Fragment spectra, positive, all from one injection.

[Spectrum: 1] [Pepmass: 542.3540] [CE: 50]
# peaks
70.0652 = 100 [C4H8N+],
139.8342 = 23,
284.2770 = 23,
310.0464 = 23
Interpretation: Ion C26H48N5O7+, likely [M+H]+ of C26H47N5O7; structure open. This scan alone may not settle the call. tR 287 s.

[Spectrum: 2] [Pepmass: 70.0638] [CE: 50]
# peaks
41.0385 = 1 [C3H5+ loss of CH3N],
43.0542 = 1 [C3H7+ loss of HCN],
68.0492 = 1,
70.0650 = 100 [C4H8N+ (precursor)]
Interpretation: Ion formula probably C4H8N+. tR 289 s.

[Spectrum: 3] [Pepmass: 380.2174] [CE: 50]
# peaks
55.0542 = 7 [C4H7+],
72.0807 = 56 [C4H10N+],
91.0543 = 10 [C7H7+],
119.0489 = 10 [C8H7O+],
136.0755 = 100 [C8H10NO+],
235.1434 = 8 [C13H19N2O2+ loss of C6H11NO3]
Interpretation: Tentatively Tyr-Val-Val, CC(C)C(NC(=O)C(NC(=O)C(N)Cc1ccc(O)cc1)C(C)C)C(=O)O or a related isomer (C19H29N3O5, [M+H]+). tR 297 s.
Possible structures for C19H29N3O5 [M+H]+ (probability): Val-tyr-val, CC(C)C(N)C(=O)NC(Cc1ccc(O)cc1)C(=O)NC(C(=O)O)C(C)C 23% | Tyr-Val-Val, CC(C)C(NC(=O)C(NC(=O)C(N)Cc1ccc(O)cc1)C(C)C)C(=O)O 7% | something else 70%

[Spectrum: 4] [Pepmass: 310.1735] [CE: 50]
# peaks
51.1758 = 16,
51.6974 = 14,
138.3610 = 14,
181.7338 = 14,
197.0897 = 56 [C7H14N2NaO3+ loss of C6H11NO],
211.1048 = 100 [C8H16N2NaO3+ loss of C5H9NO],
228.3873 = 15,
228.4007 = 28,
228.4321 = 27,
310.1729 = 83 [C13H25N3NaO4+ (precursor)]
Interpretation: Ion C13H25N3NaO4+, likely [M+Na]+ of C13H25N3O4; structure open. tR 297 s.
Possible structures for C13H25N3O4 [M+Na]+ (probability): Gly-Val-Leu, CC(C)CC(NC(=O)C(NC(=O)CN)C(C)C)C(=O)O 5% | Ile-Gly-Val, CCC(C)C(N)C(=O)NCC(=O)NC(C(=O)O)C(C)C 4% | Gly-Ile-Val, CCC(C)C(NC(=O)CN)C(=O)NC(C(=O)O)C(C)C 3% | Val-Gly-Ile, CCC(C)C(NC(=O)CNC(=O)C(N)C(C)C)C(=O)O 3% | something else 85%

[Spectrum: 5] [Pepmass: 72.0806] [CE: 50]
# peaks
55.0541 = 95 [C4H7+ loss of NH3],
57.0572 = 15,
72.0807 = 100 [C4H10N+ (precursor)]
Interpretation: Composition C4H10N+; not identified further. May be an in-source fragment. tR 295 s.

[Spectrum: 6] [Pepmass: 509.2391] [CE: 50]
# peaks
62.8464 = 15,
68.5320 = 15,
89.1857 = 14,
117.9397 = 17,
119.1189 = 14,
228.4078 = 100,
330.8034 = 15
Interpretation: Composition C27H33N4O6+; not identified further. Another ion of the same compound would help confirm this. Much of the strong signal is not assigned to this ion. tR 296 s.

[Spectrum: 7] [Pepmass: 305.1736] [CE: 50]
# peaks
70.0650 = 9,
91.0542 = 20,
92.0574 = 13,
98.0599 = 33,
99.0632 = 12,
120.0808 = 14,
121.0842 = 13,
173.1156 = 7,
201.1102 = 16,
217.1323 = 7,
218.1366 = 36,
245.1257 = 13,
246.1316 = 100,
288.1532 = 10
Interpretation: Fragments with one fitting formula: 120.0808 C8H10N+, 98.0599 C5H8NO+, 91.0542 C7H7+, 70.0650 C4H8N+. Commonly read as 91.0542 (benzyl or tropylium), though other structures fit. No formula scored well. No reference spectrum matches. The spectrum may be mixed. tR 289 s.

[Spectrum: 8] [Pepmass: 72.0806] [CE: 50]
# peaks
55.0541 = 100 [C4H7+ loss of NH3],
57.0572 = 15,
72.0807 = 97 [C4H10N+ (precursor)]
Interpretation: Composition C4H10N+; not identified further. May be an in-source fragment. tR 290 s.

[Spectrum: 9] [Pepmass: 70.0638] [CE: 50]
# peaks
41.0385 = 1 [C3H5+ loss of CH3N],
43.0541 = 1 [C3H7+ loss of HCN],
68.0494 = 1,
70.0650 = 100 [C4H8N+ (precursor)]
Interpretation: Ion formula probably C4H8N+. tR 294 s.

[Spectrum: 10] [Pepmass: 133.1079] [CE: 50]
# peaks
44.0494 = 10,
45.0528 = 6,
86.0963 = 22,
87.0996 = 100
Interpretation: Fragments with one fitting formula: 86.0963 C5H12N+, 44.0494 C2H6N+. Commonly read as 86.0963 (leucine or isoleucine immonium), though other structures fit. No formula scored well. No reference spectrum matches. tR 297 s.

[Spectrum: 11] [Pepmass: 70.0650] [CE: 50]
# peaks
41.0385 = 1 [C3H5+ loss of CH3N],
43.0541 = 1 [C3H7+ loss of HCN],
68.0493 = 1,
70.0650 = 100 [C4H8N+ (precursor)]
Interpretation: Composition C4H8N+; not identified further. tR 287 s.

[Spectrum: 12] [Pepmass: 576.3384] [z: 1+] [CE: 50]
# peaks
70.0650 = 100 [C4H8N+],
72.0804 = 37 [C4H10N+],
75.9401 = 23,
116.0703 = 23 [C5H10NO2+],
189.9489 = 23,
342.8602 = 19,
359.1396 = 21
Interpretation: Ion C29H46N5O7+, likely [M+H]+ of C29H45N5O7; structure open. This scan alone may not settle the call. tR 286 s.

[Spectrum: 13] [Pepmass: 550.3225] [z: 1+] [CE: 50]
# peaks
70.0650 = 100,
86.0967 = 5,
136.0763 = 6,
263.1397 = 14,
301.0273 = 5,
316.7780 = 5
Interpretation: Fragments with one fitting formula: 86.0967 C5H12N+, 70.0650 C4H8N+. Commonly read as 70.0650 (proline immonium), though other structures fit. No formula scored well. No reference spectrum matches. tR 294 s.

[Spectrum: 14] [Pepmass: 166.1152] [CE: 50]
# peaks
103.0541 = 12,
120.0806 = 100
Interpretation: No formula scored well. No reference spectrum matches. The spectrum may be mixed. tR 288 s.

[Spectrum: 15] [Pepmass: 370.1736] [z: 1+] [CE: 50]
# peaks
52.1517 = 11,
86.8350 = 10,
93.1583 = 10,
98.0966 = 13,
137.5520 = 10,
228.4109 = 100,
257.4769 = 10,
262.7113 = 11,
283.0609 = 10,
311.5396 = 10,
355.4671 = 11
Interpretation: Composition C15H29KN3O5+; not identified further. Another ion of the same compound would help confirm this. Much of the strong signal is not assigned to this ion. tR 291 s.

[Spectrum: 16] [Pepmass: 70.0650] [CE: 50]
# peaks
41.0386 = 1 [C3H5+ loss of CH3N],
43.0541 = 1 [C3H7+ loss of HCN],
68.0493 = 1,
70.0650 = 100 [C4H8N+ (precursor)]
Interpretation: Composition C4H8N+; not identified further. The spectrum may be mixed. tR 292 s.

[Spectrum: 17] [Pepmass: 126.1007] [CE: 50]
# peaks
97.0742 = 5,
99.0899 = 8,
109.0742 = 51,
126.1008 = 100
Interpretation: Mass differences fit NH3 to 109.0742, HCN to 99.0899. No formula scored well. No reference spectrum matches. tR 289 s.

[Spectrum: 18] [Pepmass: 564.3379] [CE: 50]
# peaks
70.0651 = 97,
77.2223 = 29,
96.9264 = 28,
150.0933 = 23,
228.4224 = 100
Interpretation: Ion formula probably C26H47N5NaO7+. Another ion of the same compound would help confirm this. Much of the strong signal is not assigned to this ion. tR 288 s.

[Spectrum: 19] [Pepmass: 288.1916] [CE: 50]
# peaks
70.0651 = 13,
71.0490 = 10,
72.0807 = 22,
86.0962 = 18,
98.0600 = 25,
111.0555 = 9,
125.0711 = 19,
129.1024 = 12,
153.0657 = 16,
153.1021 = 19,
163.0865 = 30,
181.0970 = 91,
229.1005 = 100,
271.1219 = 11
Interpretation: Composition C13H26N3O4+; not identified further. This scan alone may not settle the call. Much of the strong signal is not assigned to this ion. The spectrum may be mixed. tR 286 s.

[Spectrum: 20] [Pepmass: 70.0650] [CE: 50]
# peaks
41.0385 = 1 [C3H5+ loss of CH3N],
43.0542 = 2 [C3H7+ loss of HCN],
68.0494 = 1,
70.0650 = 100 [C4H8N+ (precursor)]
Interpretation: Composition C4H8N+; not identified further. tR 297 s.

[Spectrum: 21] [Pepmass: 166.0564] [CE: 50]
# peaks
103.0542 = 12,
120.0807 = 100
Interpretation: Fragments with one fitting formula: 120.0807 C8H10N+, 103.0542 C8H7+. Commonly read as 120.0807 (phenylalanine immonium), though other structures fit. No formula scored well. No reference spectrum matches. The spectrum may be mixed. tR 287 s.

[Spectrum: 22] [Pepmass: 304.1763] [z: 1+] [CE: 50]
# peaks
60.0554 = 5,
70.0650 = 10 [C4H8N+],
91.0541 = 28 [C7H7+],
98.0600 = 39 [C5H8NO+],
120.0806 = 24 [C8H10N+ loss of C7H12N4O2],
130.0651 = 6 [C9H8N+ loss of C6H14N4O2],
172.1120 = 9 [C12H14N+ loss of C3H8N4O2],
175.0867 = 7 [C10H11N2O+ loss of C5H11N3O],
200.1069 = 20 [C13H14NO+ loss of C2H8N4O],
217.1336 = 42 [C13H17N2O+ loss of C2H5N3O],
244.1442 = 5 [C14H18N3O+ loss of CH4N2O],
245.1284 = 100 [C14H17N2O2+ loss of CH5N3],
287.1501 = 11 [C15H19N4O2+ loss of NH3],
304.1768 = 39 [C15H22N5O2+ (precursor)]
Interpretation: Likely N=C(N)NCCCC1NC(=O)C(Cc2ccccc2)NC1=O or a close isomer (C15H21N5O2, [M+H]+). Likely class: Carboxylic acids and derivatives. tR 292 s.
Possible structures for C15H21N5O2 [M+H]+ (probability): N=C(N)NCCCC1NC(=O)C(Cc2ccccc2)NC1=O 76% | something else 24%

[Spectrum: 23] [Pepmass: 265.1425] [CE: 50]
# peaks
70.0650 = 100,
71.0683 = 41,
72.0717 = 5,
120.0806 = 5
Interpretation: Fragments with one fitting formula: 120.0806 C8H10N+, 70.0650 C4H8N+. Commonly read as 70.0650 (proline immonium), though other structures fit. No formula scored well. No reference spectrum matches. tR 289 s.

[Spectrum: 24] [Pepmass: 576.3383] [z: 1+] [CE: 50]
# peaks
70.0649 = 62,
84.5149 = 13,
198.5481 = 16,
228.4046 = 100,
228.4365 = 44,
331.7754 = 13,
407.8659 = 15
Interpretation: Ion formula probably C29H46N5O7+. This scan alone may not settle the call. Much of the strong signal is not assigned to this ion. tR 291 s.

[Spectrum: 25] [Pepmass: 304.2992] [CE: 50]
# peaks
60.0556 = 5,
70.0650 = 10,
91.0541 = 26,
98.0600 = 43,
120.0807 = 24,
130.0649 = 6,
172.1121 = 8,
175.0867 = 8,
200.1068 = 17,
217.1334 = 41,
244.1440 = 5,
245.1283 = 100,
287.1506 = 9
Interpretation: Ion formula probably C21H38N+. Much of the strong signal is not assigned to this ion. The spectrum may be mixed. tR 292 s.

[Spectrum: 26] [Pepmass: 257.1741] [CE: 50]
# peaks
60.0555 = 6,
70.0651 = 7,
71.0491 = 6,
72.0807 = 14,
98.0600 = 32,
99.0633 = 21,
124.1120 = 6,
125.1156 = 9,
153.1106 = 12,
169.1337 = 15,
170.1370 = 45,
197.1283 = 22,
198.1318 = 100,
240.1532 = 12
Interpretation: Fragments with one fitting formula: 124.1120 C8H14N+, 72.0807 C4H10N+, 71.0491 C4H7O+, 70.0651 C4H8N+. No formula scored well. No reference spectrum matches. The spectrum may be mixed. tR 297 s.

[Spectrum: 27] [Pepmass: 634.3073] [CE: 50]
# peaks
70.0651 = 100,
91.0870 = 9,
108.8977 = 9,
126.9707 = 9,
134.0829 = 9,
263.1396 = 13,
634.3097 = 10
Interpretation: Fragments with one fitting formula: 91.0870 C3H11N2O+, 70.0651 C4H8N+. Commonly read as 70.0651 (proline immonium), though other structures fit. No formula scored well. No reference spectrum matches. tR 295 s.

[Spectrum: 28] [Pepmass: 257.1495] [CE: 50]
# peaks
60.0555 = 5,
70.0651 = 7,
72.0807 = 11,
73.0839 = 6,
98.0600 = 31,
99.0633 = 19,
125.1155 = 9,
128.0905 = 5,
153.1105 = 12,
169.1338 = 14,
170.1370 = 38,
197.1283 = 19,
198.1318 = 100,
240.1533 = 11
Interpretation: Composition C12H21N2O4+; not identified further. This scan alone may not settle the call. The spectrum may be mixed. tR 296 s.

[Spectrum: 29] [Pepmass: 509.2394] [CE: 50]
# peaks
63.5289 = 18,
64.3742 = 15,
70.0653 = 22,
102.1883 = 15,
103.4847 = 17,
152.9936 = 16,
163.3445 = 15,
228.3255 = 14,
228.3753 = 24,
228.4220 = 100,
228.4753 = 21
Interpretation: Ion formula probably C27H33N4O6+. Another ion of the same compound would help confirm this. Much of the strong signal is not assigned to this ion. tR 291 s.

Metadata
Species: Escherichia coli
Acquired on: Thermo Orbitrap Exploris 240
Treatment: untreated growth control
Strain: clinical isolate
Material: culture supernatant
Time: 2 h
Sample metadata: sample source: E coli bacteria medium supernatant
Study: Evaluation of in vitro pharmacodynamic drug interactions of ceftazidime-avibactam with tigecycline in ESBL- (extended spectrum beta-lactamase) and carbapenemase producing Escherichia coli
